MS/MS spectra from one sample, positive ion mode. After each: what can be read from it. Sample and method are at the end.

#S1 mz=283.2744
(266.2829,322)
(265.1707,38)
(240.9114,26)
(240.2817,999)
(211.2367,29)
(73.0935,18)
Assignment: Tentative composition C17H35N2O+. This scan alone may not settle the call. Much of the strong signal is not assigned to this ion. RT = 581 s

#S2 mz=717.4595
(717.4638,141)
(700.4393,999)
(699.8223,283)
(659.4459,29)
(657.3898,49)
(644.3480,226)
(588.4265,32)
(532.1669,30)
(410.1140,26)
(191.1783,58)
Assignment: Tentative composition C42H61N4O6+. This scan alone may not settle the call. RT = 644 s

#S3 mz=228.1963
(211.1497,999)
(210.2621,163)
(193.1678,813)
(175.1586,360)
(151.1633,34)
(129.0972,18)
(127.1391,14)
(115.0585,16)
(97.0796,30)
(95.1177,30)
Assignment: Composition C13H26NO2+; not identified further. This scan alone may not settle the call. Much of the strong signal is not assigned to this ion. RT = 613 s

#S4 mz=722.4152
(722.4147,999) "C42H57N3NaO6+ (precursor)"
(705.4952,27)
(533.2750,25) "C30H40NNaO6+•"
(532.2895,185) "C30H41N2NaO5+•"
(213.1115,5)
Assignment: [M+Na]+ of C42H57N3O6; best candidate, uncertain: Antioxidant TH-1790, Cc1cc(C(C)(C)C)c(O)c(C)c1Cn1c(=O)n(Cc2c(C)cc(C(C)(C)C)c(O)c2C)c(=O)n(Cc2c(C)cc(C(C)(C)C)c(O)c2C)c1=O. This scan alone may not settle the call. RT = 635 s.
Ranked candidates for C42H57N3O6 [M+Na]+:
- Antioxidant TH-1790, Cc1cc(C(C)(C)C)c(O)c(C)c1Cn1c(=O)n(Cc2c(C)cc(C(C)(C)C)c(O)c2C)c(=O)n(Cc2c(C)cc(C(C)(C)C)c(O)c2C)c1=O (0.53)
- CCc1cc(Cn2c(=O)n(Cc3cc(CC)c(O)c(C(C)(C)C)c3)c(=O)n(Cc3cc(CC)c(O)c(C(C)(C)C)c3)c2=O)cc(C(C)(C)C)c1O (0.03)
- CC(C)c1cc(Cn2c(=O)n(Cc3cc(C(C)C)c(O)c(C(C)C)c3)c(=O)n(Cc3cc(C(C)C)c(O)c(C(C)C)c3)c2=O)cc(C(C)C)c1O (0.03)
- none of these (0.41)

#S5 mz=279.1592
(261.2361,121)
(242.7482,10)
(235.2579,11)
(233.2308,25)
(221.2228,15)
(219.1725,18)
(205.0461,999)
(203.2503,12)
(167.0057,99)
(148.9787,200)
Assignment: Composition C16H23O4+; not identified further. This scan alone may not settle the call. Much of the strong signal is not assigned to this ion. RT = 667 s

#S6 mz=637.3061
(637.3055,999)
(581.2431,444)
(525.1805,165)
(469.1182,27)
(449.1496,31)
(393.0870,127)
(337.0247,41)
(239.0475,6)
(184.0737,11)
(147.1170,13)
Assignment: Formula candidates: C29H49O15+ (94% of fragment height). If right, neutral C29H48O15, [M+H]+. Under C29H49O15+: fragments: 581.2431 C25H41O15+, 525.1805 C21H33O15+, 469.1182 C17H25O15+, 449.1496 C15H29O15+, 393.0870 C11H21O15+, 337.0247 C7H13O15+. Neutral losses: C4H8 to 581.2431. RT = 581 s

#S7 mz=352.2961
(335.3190,23)
(334.2716,35)
(220.1724,14)
(218.2666,13)
(173.2144,15)
(171.0982,13)
(142.1721,30)
(141.0897,61)
(114.0922,999) "C6H12NO+"
Assignment: Tentative composition C20H38N3O2+. RT = 610 s

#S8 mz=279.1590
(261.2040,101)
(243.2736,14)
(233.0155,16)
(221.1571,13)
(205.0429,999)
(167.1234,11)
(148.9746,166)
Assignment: Composition C16H23O4+; not identified further. This scan alone may not settle the call. Much of the strong signal is not assigned to this ion. RT = 606 s

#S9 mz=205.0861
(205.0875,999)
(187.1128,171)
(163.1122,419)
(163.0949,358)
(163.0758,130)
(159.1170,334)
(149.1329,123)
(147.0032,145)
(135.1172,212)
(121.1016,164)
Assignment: Tentative composition C12H13O3+. This scan alone may not settle the call. RT = 638 s

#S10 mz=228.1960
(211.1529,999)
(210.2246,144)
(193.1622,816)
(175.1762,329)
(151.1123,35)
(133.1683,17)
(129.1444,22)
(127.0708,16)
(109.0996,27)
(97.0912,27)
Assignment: Composition C13H26NO2+; not identified further. This scan alone may not settle the call. Much of the strong signal is not assigned to this ion. RT = 584 s

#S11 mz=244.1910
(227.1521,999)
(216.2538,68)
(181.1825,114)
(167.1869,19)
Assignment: Composition C13H26NO3+; not identified further. RT = 619 s

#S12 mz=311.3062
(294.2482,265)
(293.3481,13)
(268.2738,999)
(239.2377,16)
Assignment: Tentative composition C19H39N2O+. This scan alone may not settle the call. RT = 712 s

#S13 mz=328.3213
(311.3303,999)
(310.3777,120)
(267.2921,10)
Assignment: Composition C20H42NO2+; not identified further. Much of the strong signal is not assigned to this ion. RT = 642 s

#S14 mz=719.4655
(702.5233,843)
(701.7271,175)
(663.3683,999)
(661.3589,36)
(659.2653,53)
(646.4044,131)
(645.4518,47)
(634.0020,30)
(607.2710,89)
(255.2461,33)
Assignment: Tentative composition C42H61N4O6+. The selected precursor is its M+2 isotope peak. RT = 640 s

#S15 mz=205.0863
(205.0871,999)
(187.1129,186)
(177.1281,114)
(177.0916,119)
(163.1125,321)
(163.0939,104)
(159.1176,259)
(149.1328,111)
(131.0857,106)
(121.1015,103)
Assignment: Tentative composition C12H13O3+. This scan alone may not settle the call. RT = 614 s

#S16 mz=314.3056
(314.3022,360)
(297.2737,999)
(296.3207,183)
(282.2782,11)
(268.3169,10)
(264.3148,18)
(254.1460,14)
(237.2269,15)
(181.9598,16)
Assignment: Tentative composition C19H40NO2+. Much of the strong signal is not assigned to this ion. RT = 589 s

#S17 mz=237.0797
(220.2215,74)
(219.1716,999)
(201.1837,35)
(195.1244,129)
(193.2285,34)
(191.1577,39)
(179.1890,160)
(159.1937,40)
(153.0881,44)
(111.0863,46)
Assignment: Tentative composition C12H14ClN2O+. This scan alone may not settle the call. RT = 609 s

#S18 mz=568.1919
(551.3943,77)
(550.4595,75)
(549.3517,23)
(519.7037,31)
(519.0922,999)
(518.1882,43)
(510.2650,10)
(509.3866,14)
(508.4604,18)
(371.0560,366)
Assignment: Reads as siloxane background ion. This scan alone may not settle the call. RT = 667 s

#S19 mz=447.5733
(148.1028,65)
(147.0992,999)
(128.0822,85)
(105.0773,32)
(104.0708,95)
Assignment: Small ions: 128.0822 C5H10N3O+, 104.0708 C4H10NO2+. RT = 697 s

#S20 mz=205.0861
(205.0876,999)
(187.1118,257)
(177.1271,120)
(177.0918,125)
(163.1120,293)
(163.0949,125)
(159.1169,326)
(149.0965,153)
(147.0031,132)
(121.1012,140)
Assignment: Tentative composition C12H13O3+. This scan alone may not settle the call. RT = 589 s

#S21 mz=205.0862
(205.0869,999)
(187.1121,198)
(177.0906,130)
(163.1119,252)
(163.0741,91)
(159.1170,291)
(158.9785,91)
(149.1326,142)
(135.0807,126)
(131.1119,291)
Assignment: Tentative composition C12H13O3+. This scan alone may not settle the call. RT = 674 s

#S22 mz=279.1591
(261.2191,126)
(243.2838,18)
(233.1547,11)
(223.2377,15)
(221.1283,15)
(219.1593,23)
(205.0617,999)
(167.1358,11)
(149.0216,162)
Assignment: Composition C16H23O4+; not identified further. This scan alone may not settle the call. Much of the strong signal is not assigned to this ion. RT = 576 s

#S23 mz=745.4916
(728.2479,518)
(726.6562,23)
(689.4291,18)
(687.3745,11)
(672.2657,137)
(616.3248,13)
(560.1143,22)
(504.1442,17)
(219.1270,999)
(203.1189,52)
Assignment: Tentative composition C44H65N4O6+. This ion alone may not settle the call. RT = 663 s

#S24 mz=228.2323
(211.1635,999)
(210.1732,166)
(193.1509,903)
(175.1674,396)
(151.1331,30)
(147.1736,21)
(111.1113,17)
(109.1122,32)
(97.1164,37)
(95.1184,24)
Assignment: Composition C14H30NO+; not identified further. This scan alone may not settle the call. Much of the strong signal is not assigned to this ion. RT = 578 s

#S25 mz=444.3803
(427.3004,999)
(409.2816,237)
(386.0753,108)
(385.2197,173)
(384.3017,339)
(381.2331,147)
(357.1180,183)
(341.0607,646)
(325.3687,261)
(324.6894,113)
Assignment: Reads as siloxane background ion. This scan alone may not settle the call. RT = 612 s

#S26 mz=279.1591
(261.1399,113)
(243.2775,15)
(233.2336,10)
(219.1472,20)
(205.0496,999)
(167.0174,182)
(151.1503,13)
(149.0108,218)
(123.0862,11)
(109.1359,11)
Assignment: Composition C16H23O4+; not identified further. This scan alone may not settle the call. Much of the strong signal is not assigned to this ion. RT = 709 s

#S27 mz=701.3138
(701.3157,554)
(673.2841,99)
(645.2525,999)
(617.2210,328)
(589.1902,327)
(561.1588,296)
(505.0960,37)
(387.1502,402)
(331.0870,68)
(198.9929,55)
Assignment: Formula candidates: C35H50NaO13+ (95% of fragment height); C32H49N2O15+ (95% of fragment height). If right, neutral C35H50O13, [M+Na]+. Under C35H50NaO13+: assigned ions: 673.2841 C33H46NaO13+, 645.2525 C31H42NaO13+, 617.2210 C29H38NaO13+, 589.1902 C27H34NaO13+, 561.1588 C25H30NaO13+, 387.1502 C14H27O12+, 331.0870 C10H19O12+. Neutral losses: C4H8 to 645.2525. RT = 627 s

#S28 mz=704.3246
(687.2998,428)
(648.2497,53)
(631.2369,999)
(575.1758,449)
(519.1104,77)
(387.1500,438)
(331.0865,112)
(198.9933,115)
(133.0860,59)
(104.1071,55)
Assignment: Neutral losses: NH3 to 687.2998. Small ions: 133.0860 C6H13O3+, 104.1071 C5H14NO+. RT = 593 s

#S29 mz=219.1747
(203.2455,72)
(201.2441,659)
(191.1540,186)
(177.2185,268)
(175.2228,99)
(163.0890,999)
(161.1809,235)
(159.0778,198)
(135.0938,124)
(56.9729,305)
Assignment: Tentative composition C15H23O+. This scan alone may not settle the call. RT = 748 s

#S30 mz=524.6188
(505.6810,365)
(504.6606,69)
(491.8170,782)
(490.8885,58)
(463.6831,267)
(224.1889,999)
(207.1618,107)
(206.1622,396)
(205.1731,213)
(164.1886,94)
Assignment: Reads as inorganic or metal-containing ion. This scan alone may not settle the call. RT = 704 s

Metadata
Source: Homo sapiens
Acquired on: LTQ Velos ETD
Clinical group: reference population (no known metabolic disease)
Method: lipidomics LC-MS/MS positive mode
Material: cerebrospinal fluid
Study: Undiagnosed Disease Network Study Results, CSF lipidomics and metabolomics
